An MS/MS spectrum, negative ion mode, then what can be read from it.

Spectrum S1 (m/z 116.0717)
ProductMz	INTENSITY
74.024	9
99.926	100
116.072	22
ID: C5H10NO2-; most likely C5H11NO2 as [M-H]-. No structure assigned. Some main peaks are unassigned, so the spectrum may be mixed.
